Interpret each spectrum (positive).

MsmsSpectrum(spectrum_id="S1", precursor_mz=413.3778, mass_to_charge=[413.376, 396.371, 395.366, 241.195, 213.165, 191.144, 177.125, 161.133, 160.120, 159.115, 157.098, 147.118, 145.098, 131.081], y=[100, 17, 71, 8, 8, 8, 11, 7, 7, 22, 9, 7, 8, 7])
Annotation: Ion formula C29H49O+; adduct and structure open. RT = 7.7 min

MsmsSpectrum(spectrum_id="S2", precursor_mz=517.3365, mass_to_charge=[517.335, 515.371, 312.295, 311.294, 241.146, 199.146, 199.120, 191.122, 177.110, 155.095, 133.082, 103.074, 89.056, 87.040], y=[100, 3, 7, 19, 2, 1, 1, 2, 1, 1, 6, 1, 2, 2], assignment=["C27H49O9+ precursor", "", "", "C20H39O2+", "", "", "", "", "C8H17O4+", "", "", "", "", ""])
Annotation: Tentative composition C27H49O9+. A better scan would help confirm this. Estimated probability 0.86. RT = 7.8 min

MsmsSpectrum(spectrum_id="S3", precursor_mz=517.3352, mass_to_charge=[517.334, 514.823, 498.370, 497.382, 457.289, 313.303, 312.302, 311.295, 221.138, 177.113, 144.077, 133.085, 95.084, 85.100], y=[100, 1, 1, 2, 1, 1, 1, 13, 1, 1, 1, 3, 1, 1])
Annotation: Tentative composition C27H49O9+. A better scan would help confirm this. RT = 7.8 min
